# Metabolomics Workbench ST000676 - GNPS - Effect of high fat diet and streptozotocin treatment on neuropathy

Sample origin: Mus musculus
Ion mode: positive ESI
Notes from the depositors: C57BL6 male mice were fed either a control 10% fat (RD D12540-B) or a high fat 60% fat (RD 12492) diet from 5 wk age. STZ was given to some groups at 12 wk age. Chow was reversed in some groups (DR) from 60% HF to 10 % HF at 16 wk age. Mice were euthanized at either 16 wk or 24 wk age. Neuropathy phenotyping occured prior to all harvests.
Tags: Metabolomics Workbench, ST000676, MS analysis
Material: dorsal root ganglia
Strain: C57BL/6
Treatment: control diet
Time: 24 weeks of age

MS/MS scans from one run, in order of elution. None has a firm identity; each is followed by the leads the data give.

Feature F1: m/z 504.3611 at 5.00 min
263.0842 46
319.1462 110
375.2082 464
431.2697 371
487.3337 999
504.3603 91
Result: Ranked ion formulas (unconfirmed): C29H50N3O2S+ (score 0.26, explains 100%). Mass differences fit NH3 to 487.3337.

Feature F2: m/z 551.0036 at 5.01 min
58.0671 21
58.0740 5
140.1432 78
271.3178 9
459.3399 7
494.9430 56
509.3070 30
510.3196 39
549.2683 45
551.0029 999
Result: Mass differences fit C4H8 to 494.9430. Fragments with one fitting formula: 140.1432 C9H18N+.

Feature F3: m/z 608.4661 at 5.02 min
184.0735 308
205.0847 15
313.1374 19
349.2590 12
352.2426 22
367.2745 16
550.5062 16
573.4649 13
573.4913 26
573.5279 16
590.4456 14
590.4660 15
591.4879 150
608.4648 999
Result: Likely the lipid LPC 24:0 (C32H66NO7P, [M+H]+). A better scan would help confirm this.
Fragment ions: 608.4648 = C32H67NO7P+ (precursor); 205.0847 = C12H13O3+; 184.0735 = C5H15NO4P+

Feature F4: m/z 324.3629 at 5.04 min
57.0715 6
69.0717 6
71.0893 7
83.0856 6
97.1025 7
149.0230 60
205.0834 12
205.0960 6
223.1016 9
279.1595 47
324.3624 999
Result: Ion formula probably C22H46N+. The call may need more than this one scan.

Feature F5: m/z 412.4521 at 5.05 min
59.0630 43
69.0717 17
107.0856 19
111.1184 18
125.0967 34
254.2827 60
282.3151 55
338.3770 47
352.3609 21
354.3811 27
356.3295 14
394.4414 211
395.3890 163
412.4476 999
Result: Mass differences fit H2O to 394.4414. Fragments with one fitting formula: 125.0967 C8H13O+, 107.0856 C8H11+.

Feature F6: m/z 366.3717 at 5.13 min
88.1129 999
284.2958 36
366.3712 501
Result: [M+H]+ of C24H47NO; a weak lead is N-pentylnonadec-9-enamide, CCCCCCCCCC=CCCCCCCCC(=O)NCCCCC or something close to it.
Fragment ions: 366.3712 = C24H48NO+ (precursor); 88.1129 = C5H14N+
Ranked candidates for C24H47NO [M+H]+: N-pentylnonadec-9-enamide, CCCCCCCCCC=CCCCCCCCC(=O)NCCCCC (16%); none of these (84%)

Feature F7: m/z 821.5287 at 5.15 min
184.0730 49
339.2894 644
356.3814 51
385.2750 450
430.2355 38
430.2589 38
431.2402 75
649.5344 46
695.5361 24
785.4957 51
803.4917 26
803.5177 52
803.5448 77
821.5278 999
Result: Ion formula probably C46H78O10P+.
Fragment ions: 821.5278 = C46H78O10P+ (precursor); 803.5177 = C46H76O9P+ (H2O lost); 649.5344 = C40H74O4P+; 385.2750 = C25H37O3+; 339.2894 = C21H39O3+

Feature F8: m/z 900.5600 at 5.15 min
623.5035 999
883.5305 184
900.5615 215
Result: Ion C47H83NO13P+, likely [M+NH4]+ of C47H79O13P; structure open.
Fragment ions: 900.5615 = C47H83NO13P+ (precursor); 883.5305 = C47H80O13P+ (NH3 lost)

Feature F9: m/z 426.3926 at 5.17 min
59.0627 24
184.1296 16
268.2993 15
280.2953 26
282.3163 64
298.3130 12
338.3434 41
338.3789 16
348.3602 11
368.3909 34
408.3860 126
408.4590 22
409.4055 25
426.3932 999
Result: Ion formula probably C26H52NO3+. A better scan would help confirm this.

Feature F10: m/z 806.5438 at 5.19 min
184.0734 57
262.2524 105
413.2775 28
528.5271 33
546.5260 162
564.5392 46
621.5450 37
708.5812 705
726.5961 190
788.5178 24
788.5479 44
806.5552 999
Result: Tentatively the lipid SHexCer 36:2;O2 (C42H79NO11S, [M+H]+).
Fragment ions: 708.5812 = C42H78NO7+ (H2O4S lost); 621.5450 = C39H73O5+; 546.5260 = C36H68NO2+; 262.2524 = C18H32N+

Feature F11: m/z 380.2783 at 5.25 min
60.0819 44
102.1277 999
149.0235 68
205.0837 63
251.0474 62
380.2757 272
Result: Ranked ion formulas (unconfirmed): C22H38NO4+ (score 0.66, explains 53%). If C22H38NO4+: peaks explained: 149.0235 C8H5O3+, 102.1277 C6H16N+.

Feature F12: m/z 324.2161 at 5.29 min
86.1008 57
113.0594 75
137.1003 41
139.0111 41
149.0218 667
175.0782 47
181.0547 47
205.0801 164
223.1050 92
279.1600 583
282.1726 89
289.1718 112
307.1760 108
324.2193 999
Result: Ion formula probably C18H30NO4+. A better scan would help confirm this.

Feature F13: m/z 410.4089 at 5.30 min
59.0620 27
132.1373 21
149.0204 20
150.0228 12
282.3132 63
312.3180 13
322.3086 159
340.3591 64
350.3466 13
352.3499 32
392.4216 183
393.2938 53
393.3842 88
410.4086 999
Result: Ion C25H52N3O+, likely [M+H]+ of C25H51N3O; structure open.

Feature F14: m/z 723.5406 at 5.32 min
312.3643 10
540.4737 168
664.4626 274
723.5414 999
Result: The ion is C39H77N2NaO6P+. A better scan would help confirm this.

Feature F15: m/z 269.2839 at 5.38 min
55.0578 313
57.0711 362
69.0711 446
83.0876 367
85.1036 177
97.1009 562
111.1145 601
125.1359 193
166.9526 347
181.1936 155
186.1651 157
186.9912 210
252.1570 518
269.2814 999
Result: Ion formula probably C18H37O+. A better scan would help confirm this.

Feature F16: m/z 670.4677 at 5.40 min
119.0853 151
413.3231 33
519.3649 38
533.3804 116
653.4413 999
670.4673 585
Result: Ion C40H64NO7+, likely [M+NH4]+ of C40H60O7; structure open.
Fragment ions: 670.4673 = C40H64NO7+ (precursor); 653.4413 = C40H61O7+ (NH3 lost); 533.3804 = C32H53O6+; 119.0853 = C9H11+
Ranked candidates for C40H60O7 [M+NH4]+: CCCCCCCCCCCCCCCCCC(=O)OCC(O)C1OC(c2ccc(C)cc2)OC2COC(c3ccc(C)cc3)OC21 (30%); CCCCCCCCCCCCCCCCCC(=O)OCC(O)C1OC(c2ccc(C)c(C)c2)OC2COC(c3ccccc3)OC21 (in silico) (3%); CCCCCCCCCCCCCCCC(=O)OCC(O)C1OC(c2ccc(CC)cc2)OC2COC(c3ccc(CC)cc3)OC21 (in silico) (3%); none of these (64%)

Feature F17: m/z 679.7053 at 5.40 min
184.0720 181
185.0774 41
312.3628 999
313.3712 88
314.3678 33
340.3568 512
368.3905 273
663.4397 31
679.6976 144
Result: Possibly a dimer of the ion at 340.3568. Ranked ion formulas (unconfirmed): C44H91N2O2+ (score 0.42, explains 50%).

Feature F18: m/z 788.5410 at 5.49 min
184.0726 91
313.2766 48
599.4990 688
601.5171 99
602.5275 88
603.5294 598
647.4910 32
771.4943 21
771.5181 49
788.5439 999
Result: Ion C42H79NO10P+, likely [M+NH4]+ of C42H75O10P; structure open. Class: Glycerophospholipids. A better scan would help confirm this.
Fragment ions: 788.5439 = C42H79NO10P+ (precursor); 771.5181 = C42H76O10P+ (NH3 lost); 647.4910 = C39H67O7+; 602.5275 = C35H73NO4P+; 601.5171 = C39H69O4+; 599.4990 = C39H67O4+; 184.0726 = C5H15NO4P+

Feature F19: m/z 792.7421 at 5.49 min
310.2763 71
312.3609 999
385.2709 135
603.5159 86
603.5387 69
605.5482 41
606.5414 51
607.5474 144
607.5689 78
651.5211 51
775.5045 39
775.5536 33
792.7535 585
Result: Ion formula probably C50H98NO5+. A better scan would help confirm this.
Fragment ions: 607.5689 = C39H75O4+; 606.5414 = C38H72NO4+; 605.5482 = C39H73O4+; 312.3609 = C21H46N+

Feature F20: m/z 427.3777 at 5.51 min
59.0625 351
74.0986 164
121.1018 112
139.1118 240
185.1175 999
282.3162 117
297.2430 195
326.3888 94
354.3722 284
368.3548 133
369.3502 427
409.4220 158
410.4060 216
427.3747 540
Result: Ion C26H51O4+, likely [M+H]+ of C26H50O4; structure open.

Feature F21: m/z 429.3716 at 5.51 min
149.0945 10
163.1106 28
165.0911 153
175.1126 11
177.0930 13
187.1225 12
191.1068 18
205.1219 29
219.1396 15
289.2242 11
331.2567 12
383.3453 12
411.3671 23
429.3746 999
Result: The ion is C29H49O2+. Class: Prenol lipids. A better scan would help confirm this.
Fragment ions: 429.3746 = C29H49O2+ (precursor); 205.1219 = C13H17O2+; 191.1068 = C12H15O2+; 175.1126 = C12H15O+; 165.0911 = C10H13O2+; 163.1106 = C11H15O+
Ranked candidates for C29H48O2 [M+H]+: Cc1c(C)c2c(c(C)c1O)C=CC(C)(CCCC(C)CCCC(C)CCCC(C)C)O2 (24%); C=C(C)C(CCC(C)CCCC(C)C)CCC1(C)CCc2c(C)c(O)c(C)c(C)c2O1 (4%); none of these (72%)

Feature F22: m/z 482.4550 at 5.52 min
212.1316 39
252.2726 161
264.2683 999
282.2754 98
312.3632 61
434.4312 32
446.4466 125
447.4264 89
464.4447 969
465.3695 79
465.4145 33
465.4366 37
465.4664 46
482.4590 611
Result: Tentatively the lipid Cer 30:1;O2 (C30H59NO3, [M+H]+). A better scan would help confirm this.
Fragment ions: 482.4590 = C30H60NO3+ (precursor); 464.4447 = C30H58NO2+ (H2O lost); 312.3632 = C21H46N+; 264.2683 = C18H34N+

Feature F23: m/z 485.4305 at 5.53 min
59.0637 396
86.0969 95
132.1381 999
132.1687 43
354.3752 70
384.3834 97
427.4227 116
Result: Fragments with one fitting formula: 132.1381 C7H18NO+, 86.0969 C5H12N+.

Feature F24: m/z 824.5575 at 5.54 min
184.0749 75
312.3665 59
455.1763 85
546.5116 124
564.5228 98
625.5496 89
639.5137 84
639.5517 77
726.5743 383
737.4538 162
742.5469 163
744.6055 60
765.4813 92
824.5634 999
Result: Mass differences fit C3H9N to 765.4813.

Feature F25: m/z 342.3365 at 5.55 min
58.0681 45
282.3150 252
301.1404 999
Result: Ion formula probably C21H44NO2+.

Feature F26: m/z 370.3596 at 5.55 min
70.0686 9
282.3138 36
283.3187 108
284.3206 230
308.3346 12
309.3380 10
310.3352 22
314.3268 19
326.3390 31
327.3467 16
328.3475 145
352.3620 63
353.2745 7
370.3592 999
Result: Ion formula probably C23H46NO2+. The selected precursor is its M+2 isotope peak.

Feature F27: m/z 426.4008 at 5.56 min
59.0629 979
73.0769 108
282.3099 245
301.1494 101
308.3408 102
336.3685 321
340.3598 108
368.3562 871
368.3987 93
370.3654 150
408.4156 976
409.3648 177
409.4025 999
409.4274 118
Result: Fragments with one fitting formula: 73.0769 C3H9N2+.

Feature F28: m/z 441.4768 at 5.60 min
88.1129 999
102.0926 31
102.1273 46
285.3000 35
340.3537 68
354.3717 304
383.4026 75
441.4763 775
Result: Ranked ion formulas (unconfirmed): C28H61N2O+ (score 0.61, explains 57%). The first would be C28H60N2O as [M+H]+. If C28H61N2O+: peaks explained: 354.3717 C23H48NO+, 102.1273 C6H16N+, 88.1129 C5H14N+.

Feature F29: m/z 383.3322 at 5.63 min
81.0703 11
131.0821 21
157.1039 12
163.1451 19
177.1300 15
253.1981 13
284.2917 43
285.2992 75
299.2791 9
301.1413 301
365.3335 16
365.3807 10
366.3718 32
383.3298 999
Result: Ion formula probably C27H43O+. The call may need more than this one scan.
